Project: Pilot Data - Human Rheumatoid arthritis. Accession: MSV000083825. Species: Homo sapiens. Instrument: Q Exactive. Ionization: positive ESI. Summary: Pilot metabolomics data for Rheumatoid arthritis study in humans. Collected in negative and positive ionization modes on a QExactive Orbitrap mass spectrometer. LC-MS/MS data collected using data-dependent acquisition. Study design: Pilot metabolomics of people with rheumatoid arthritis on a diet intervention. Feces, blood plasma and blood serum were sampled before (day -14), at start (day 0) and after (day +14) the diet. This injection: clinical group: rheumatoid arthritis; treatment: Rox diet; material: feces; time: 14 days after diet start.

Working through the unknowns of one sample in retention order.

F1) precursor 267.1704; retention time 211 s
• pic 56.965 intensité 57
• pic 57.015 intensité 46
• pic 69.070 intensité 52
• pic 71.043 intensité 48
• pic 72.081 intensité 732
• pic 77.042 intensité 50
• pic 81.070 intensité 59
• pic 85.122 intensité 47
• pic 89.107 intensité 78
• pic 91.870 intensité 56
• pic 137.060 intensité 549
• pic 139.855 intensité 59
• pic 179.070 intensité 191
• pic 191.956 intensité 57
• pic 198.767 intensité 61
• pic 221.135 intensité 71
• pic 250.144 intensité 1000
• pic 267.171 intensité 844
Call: [M+H]+ of C14H22N2O3, probably COc1cc(CCC(=O)NCCCCN)ccc1O. Estimated probability 0.75.
Candidates for C14H22N2O3 [M+H]+, with the chance of each: COc1cc(CCC(=O)NCCCCN)ccc1O: 0.75 | other: 0.25
Fragment ions: m/z 69.070 C5H9+ | m/z 72.081 C4H10N+ (piece *CCCCN) | m/z 81.070 C6H9+ | m/z 89.107 C4H13N2+ (piece *NCCCCN) | m/z 137.060 C8H9O2+ (piece *Cc1ccc(O)c(OC)c1) | m/z 179.070 C10H11O3+ (piece *C(=O)CCc1ccc(O)c(OC)c1) | m/z 250.144 C14H20NO3+ (loss of NH3) | m/z 267.171 precursor

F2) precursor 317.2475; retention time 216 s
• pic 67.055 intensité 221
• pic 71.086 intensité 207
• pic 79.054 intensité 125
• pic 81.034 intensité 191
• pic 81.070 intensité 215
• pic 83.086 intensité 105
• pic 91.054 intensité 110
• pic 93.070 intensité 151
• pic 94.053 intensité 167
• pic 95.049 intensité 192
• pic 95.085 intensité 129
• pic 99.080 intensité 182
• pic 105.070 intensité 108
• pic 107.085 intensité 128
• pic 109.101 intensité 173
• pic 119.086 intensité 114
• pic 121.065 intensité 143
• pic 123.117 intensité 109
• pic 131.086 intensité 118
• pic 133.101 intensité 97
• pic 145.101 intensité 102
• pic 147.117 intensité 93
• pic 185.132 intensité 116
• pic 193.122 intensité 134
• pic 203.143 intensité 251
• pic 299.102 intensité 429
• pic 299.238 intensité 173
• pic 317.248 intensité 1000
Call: Composition C21H33O2+; not identified further. Estimated probability 0.96.
Fragment ions: m/z 67.055 C5H7+ | m/z 71.086 C5H11+ | m/z 79.054 C6H7+ | m/z 81.034 C5H5O+ | m/z 81.070 C6H9+ | m/z 83.086 C6H11+ | m/z 91.054 C7H7+ | m/z 93.070 C7H9+ | m/z 95.049 C6H7O+ | m/z 95.085 C7H11+ | m/z 99.080 C6H11O+ | m/z 105.070 C8H9+ | m/z 107.085 C8H11+ | m/z 109.101 C8H13+ | m/z 119.086 C9H11+ | m/z 121.065 C8H9O+ | m/z 123.117 C9H15+ | m/z 131.086 C10H11+ | m/z 133.101 C10H13+ | m/z 145.101 C11H13+ | m/z 147.117 C11H15+ | m/z 185.132 C14H17+ | m/z 193.122 C12H17O2+ | m/z 203.143 C14H19O+ | m/z 299.238 C21H31O+ (loss of H2O) | m/z 317.248 precursor

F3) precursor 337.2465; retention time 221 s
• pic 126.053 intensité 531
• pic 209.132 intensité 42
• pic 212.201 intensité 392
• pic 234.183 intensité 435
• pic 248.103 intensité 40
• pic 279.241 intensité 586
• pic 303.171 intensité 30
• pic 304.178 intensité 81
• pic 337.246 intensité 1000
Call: [M+Na]+ of C17H34N2O3, probably 2-[3-(decanoylamino)propyl-dimethylazaniumyl]acetate, CCCCCCCCCC(=O)NCCC[N+](C)(C)CC(=O)[O-]. Estimated probability 0.71.
Candidates for C17H34N2O3 [M+Na]+, with the chance of each: 2-[3-(decanoylamino)propyl-dimethylazaniumyl]acetate, CCCCCCCCCC(=O)NCCC[N+](C)(C)CC(=O)[O-]: 0.71 | other: 0.29
Fragment ions: m/z 126.053 C4H9NNaO2+ | m/z 212.201 C13H26NO+ (piece *CCCNC(=O)CCCCCCCCC) | m/z 234.183 C13H25NNaO+ | m/z 279.241 C15H32N2NaO+ (piece *[N+](C)(C)CCCNC(=O)CCCCCCCCC) | m/z 337.246 precursor

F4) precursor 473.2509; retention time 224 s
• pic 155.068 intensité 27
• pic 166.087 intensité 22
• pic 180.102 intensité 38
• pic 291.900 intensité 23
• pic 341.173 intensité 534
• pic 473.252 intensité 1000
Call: Ion formula probably C25H38NaO7+. Estimated probability 0.79.
Candidates for C25H38O7 [M+Na]+, with the chance of each: CCC(C)(CO)C(=O)OC1CC(CO)C=C2C=CC(C)C(CCC3CC(O)CC(=O)O3)C21 (in silico): 0.04 | CC1C=C2C=C(O)C(C)C(CCC3CC(O)CC(=O)O3)C2C(OC(=O)C(C)(C)C(C)O)C1: 0.03 | CCC(C)(CO)C(=O)OC1CC(C)C2OC23C=CC(C)C(CCC2CC(O)CC(=O)O2)C13 (in silico): 0.03 | other: 0.90
Fragment ions: m/z 155.068 C6H12NaO3+ | m/z 341.173 C19H26NaO4+ | m/z 473.252 precursor

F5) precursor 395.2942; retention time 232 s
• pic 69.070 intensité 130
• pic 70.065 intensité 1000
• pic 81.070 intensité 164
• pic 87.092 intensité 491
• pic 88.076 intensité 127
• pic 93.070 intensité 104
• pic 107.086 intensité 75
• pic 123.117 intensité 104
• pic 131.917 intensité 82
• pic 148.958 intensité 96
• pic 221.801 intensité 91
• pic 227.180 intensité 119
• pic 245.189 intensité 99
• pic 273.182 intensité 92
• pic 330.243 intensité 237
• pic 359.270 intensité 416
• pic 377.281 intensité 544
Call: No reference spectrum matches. No confident formula. Low-mass fragments fit 123.117 C9H15+, 107.086 C8H11+, 93.070 C7H9+, 88.076 C4H10NO+, 87.092 C4H11N2+, 81.070 C6H9+, 70.065 C4H8N+, 69.070 C5H9+. Possible markers: 70.065 (proline immonium).

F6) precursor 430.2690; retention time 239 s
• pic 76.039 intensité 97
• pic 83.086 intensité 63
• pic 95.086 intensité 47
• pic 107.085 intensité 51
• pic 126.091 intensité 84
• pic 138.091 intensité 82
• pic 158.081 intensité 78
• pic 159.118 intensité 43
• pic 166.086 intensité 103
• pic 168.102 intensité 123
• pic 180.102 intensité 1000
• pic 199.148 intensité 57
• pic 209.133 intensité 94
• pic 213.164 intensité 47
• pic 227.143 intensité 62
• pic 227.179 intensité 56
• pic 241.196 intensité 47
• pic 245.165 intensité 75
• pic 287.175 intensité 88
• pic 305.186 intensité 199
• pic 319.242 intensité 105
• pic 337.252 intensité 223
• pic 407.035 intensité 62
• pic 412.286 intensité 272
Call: Composition C24H36N3O4+; not identified further. This scan alone may not settle the call. Estimated probability 0.90.
Fragment ions: m/z 76.039 C2H6NO2+ | m/z 83.086 C6H11+ | m/z 95.086 C7H11+ | m/z 107.085 C8H11+ | m/z 126.091 C7H12NO+ | m/z 138.091 C8H12NO+ | m/z 158.081 C7H12NO3+ | m/z 159.118 C12H15+ | m/z 166.086 C9H12NO2+ | m/z 168.102 C9H14NO2+ | m/z 180.102 C10H14NO2+ | m/z 199.148 C15H19+ | m/z 209.133 C16H17+ | m/z 213.164 C16H21+ | m/z 227.143 C16H19O+ | m/z 227.179 C17H23+ | m/z 241.196 C18H25+ | m/z 245.165 C15H21N2O+ | m/z 287.175 C17H23N2O2+ | m/z 305.186 C17H25N2O3+ | m/z 337.252 C22H31N3+•

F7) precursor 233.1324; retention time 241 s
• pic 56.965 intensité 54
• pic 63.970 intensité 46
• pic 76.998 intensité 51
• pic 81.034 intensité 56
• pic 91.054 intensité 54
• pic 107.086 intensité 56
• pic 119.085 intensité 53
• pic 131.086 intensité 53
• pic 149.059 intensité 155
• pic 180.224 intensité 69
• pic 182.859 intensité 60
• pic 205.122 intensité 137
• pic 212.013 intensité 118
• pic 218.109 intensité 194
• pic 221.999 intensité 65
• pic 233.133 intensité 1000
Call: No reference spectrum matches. No confident formula.

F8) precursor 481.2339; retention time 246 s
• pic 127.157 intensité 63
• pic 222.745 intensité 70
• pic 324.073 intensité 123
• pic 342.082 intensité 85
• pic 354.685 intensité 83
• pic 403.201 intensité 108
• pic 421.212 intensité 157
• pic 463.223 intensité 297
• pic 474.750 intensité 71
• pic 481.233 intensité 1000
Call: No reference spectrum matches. Tentative formulas, best first: C27H33N2O6+ 0.44. Neutral losses: H2O to 463.223, C2H4O2 to 421.212.

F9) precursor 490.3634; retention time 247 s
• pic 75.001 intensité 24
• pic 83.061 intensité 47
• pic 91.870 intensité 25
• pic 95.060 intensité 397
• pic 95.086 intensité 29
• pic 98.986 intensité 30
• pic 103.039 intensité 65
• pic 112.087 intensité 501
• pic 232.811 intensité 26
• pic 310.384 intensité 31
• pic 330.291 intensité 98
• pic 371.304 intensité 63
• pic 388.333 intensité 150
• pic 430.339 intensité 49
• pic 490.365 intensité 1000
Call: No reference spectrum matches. Tentative formulas, best first: C28H48N3O4+ 0.75. If right, neutral C28H47N3O4, [M+H]+. Under C28H48N3O4+: peaks explained: 388.333 C24H42N3O+, 330.291 C21H36N3+, 112.087 C5H10N3+, 103.039 C4H7O3+, 95.086 C7H11+, 95.060 C5H7N2+, 83.061 C4H7N2+.

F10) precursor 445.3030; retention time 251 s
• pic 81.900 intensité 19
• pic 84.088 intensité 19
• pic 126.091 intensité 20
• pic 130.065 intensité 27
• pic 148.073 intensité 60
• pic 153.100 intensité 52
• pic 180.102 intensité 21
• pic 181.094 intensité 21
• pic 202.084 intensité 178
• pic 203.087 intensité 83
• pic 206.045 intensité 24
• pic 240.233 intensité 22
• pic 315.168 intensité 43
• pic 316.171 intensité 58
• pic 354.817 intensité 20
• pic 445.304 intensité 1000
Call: Likely formula C24H42N2O4 ([M+Na]+, ion C24H42N2NaO4+). This ion alone may not settle the call. Estimated probability 0.75.
Fragment ions: m/z 126.091 C7H12NO+ | m/z 130.065 C9H8N+ | m/z 148.073 C7H11NNaO+ | m/z 153.100 C6H14N2NaO+ | m/z 180.102 C10H14NO2+ | m/z 181.094 C7H14N2NaO2+ | m/z 202.084 C10H13NNaO2+ | m/z 240.233 C15H30NO+ | m/z 315.168 C16H24N2NaO3+ | m/z 445.304 precursor

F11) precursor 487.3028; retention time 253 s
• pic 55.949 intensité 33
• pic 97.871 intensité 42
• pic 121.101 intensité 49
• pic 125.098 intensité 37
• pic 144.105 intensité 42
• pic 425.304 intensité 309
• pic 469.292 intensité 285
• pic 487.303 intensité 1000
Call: Likely formula C27H44O6 ([M+Na]+, ion C27H44NaO6+). Estimated probability 0.71.
Candidates for C27H44O6 [M+Na]+, with the chance of each: Ecdysone, CC(C(O)CCC(C)(C)O)C1CCC2(O)C3=CC(=O)C4CC(O)C(O)CC4(C)C3CCC12C: 0.31 | Ponasterone A, CC(C)CCC(O)C(C)(O)C1CCC2(O)C3=CC(=O)C4CC(O)C(O)CC4(C)C3CCC12C: 0.08 | Aerocavin, CCCCCCCCCC(O)CC1CC(O)CC(C)=CCC=CCC(CC(=O)O)=CC(=O)O1: 0.04 | other: 0.57
Fragment ions: m/z 121.101 C9H13+ | m/z 425.304 C26H42NaO3+ (loss of CH2O3) | m/z 469.292 C27H42NaO5+ (loss of H2O) | m/z 487.303 precursor

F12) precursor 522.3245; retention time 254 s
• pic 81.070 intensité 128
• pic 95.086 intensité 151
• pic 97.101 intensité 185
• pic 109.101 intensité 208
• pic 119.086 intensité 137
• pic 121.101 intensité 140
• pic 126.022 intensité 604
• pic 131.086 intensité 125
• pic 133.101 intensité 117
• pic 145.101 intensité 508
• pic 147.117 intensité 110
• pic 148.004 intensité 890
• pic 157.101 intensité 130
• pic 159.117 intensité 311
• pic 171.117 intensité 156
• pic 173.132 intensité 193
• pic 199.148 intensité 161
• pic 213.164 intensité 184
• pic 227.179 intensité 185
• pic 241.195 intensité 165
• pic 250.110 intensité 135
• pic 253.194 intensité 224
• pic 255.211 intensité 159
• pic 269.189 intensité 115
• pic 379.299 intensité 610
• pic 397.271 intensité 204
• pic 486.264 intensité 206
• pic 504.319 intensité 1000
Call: Ion formula probably C29H48NO5S+. This spectrum alone may not be enough to confirm it. Estimated probability 0.74.
Fragment ions: m/z 81.070 C6H9+ | m/z 95.086 C7H11+ | m/z 97.101 C7H13+ | m/z 109.101 C8H13+ | m/z 119.086 C9H11+ | m/z 121.101 C9H13+ | m/z 126.022 C2H8NO3S+ | m/z 131.086 C10H11+ | m/z 133.101 C10H13+ | m/z 145.101 C11H13+ | m/z 147.117 C11H15+ | m/z 157.101 C12H13+ | m/z 159.117 C12H15+ | m/z 171.117 C13H15+ | m/z 173.132 C13H17+ | m/z 199.148 C15H19+ | m/z 213.164 C16H21+ | m/z 227.179 C17H23+ | m/z 241.195 C18H25+ | m/z 250.110 C10H20NO4S+ | m/z 253.194 C19H25+ | m/z 255.211 C19H27+ | m/z 269.189 C19H25O+ | m/z 379.299 C27H39O+

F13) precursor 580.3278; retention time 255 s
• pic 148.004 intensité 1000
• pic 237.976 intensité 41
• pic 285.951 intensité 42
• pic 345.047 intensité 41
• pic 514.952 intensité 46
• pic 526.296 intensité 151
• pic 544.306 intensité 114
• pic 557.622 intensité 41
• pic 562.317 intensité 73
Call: Tentatively CC(CCCC(C)C1CCC2C3C(O)CC4CC(O)CCC4(C)C3CC(O)C12C)C(=O)NCCS(=O)(=O)O or a related isomer (C29H51NO7S, [M+Na]+). Estimated probability 0.51.
Fragment ions: m/z 562.317 C29H49NNaO6S+ (loss of H2O)

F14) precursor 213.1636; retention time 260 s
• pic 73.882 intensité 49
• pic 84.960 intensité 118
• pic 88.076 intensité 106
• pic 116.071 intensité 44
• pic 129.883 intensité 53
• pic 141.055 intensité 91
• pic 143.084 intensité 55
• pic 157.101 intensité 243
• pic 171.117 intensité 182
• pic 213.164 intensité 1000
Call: Ion formula probably C16H21+. This spectrum alone may not be enough to confirm it.

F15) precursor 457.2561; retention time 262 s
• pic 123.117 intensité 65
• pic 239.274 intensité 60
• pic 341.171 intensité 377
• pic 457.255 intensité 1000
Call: Ion formula probably C25H38NaO6+. Class: Lactones. Estimated probability 0.85.
Candidates for C25H38O6 [M+Na]+, with the chance of each: 6`-Hydroxymethyl Simvastatin, CCC(C)(C)C(=O)OC1CC(CO)C=C2C=CC(C)C(CCC3CC(O)CC(=O)O3)C21: 0.26 | CCC(C)(C)C(=O)OC1CC(C)C(O)C2=C1C(CCC1CC(O)CC(=O)O1)C(C)C=C2: 0.07 | 6-Hydroxysimvastatin, (6S)-, CCC(C)(C)C(=O)OC1CC(C)(O)C=C2C=CC(C)C(CCC3CC(O)CC(=O)O3)C21: 0.07 | CCC(C)(C)C(=O)OC1C(O)C(C)C=C2C=CC(C)C(CCC3CC(O)CC(=O)O3)C21: 0.07 | CCC(C)(C)C(=O)OC1CC(C)C=C2C=C(O)C(C)C(CCC3CC(O)CC(=O)O3)C21: 0.06 | other: 0.47
Fragment ions: m/z 123.117 C9H15+ | m/z 239.274 C17H35+ | m/z 341.171 C19H26NaO4+ | m/z 457.255 precursor

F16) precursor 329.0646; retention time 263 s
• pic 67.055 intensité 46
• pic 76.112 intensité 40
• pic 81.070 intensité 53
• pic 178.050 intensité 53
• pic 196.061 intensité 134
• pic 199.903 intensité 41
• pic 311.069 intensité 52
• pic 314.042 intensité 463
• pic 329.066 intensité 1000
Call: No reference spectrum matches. Tentative formulas, best first: C11H14N4O6P+ 0.25. Low-mass fragments fit 81.070 C6H9+, 67.055 C5H7+.

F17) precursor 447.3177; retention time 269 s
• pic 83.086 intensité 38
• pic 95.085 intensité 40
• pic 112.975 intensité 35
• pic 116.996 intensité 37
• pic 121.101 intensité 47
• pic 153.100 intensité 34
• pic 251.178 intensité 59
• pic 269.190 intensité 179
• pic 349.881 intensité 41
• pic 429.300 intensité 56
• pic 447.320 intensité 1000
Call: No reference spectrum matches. No confident formula. Low-mass fragments fit 121.101 C9H13+, 95.085 C7H11+, 83.086 C6H11+.

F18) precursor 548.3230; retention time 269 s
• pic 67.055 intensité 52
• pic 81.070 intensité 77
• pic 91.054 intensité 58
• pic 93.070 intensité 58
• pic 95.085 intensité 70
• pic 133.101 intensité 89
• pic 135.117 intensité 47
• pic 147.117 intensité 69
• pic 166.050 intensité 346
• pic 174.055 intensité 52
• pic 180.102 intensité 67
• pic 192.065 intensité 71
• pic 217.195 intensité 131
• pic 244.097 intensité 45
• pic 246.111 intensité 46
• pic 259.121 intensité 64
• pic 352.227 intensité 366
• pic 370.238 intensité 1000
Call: Ion formula probably C30H46NO8+. This ion alone may not settle the call. Estimated probability 0.54.
Fragment ions: m/z 67.055 C5H7+ | m/z 81.070 C6H9+ | m/z 91.054 C7H7+ | m/z 93.070 C7H9+ | m/z 95.085 C7H11+ | m/z 133.101 C10H13+ | m/z 135.117 C10H15+ | m/z 147.117 C11H15+ | m/z 166.050 C8H8NO3+ | m/z 174.055 C10H8NO2+ | m/z 180.102 C10H14NO2+ | m/z 192.065 C10H10NO3+ | m/z 217.195 C16H25+ | m/z 244.097 C14H14NO3+ | m/z 352.227 C23H30NO2+ | m/z 370.238 C23H32NO3+

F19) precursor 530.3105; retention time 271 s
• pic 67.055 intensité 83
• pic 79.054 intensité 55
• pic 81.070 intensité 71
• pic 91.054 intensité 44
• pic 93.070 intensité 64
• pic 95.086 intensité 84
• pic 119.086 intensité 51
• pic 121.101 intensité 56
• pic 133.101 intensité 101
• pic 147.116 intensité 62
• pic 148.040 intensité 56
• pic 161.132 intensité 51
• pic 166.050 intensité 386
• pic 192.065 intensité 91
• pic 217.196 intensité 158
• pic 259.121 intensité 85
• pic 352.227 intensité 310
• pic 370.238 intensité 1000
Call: Ion formula probably C30H44NO7+. Estimated probability 0.80.
Fragment ions: m/z 67.055 C5H7+ | m/z 79.054 C6H7+ | m/z 81.070 C6H9+ | m/z 91.054 C7H7+ | m/z 93.070 C7H9+ | m/z 95.086 C7H11+ | m/z 119.086 C9H11+ | m/z 121.101 C9H13+ | m/z 133.101 C10H13+ | m/z 147.116 C11H15+ | m/z 148.040 C8H6NO2+ | m/z 161.132 C12H17+ | m/z 166.050 C8H8NO3+ | m/z 192.065 C10H10NO3+ | m/z 217.196 C16H25+ | m/z 352.227 C23H30NO2+ | m/z 370.238 C23H32NO3+
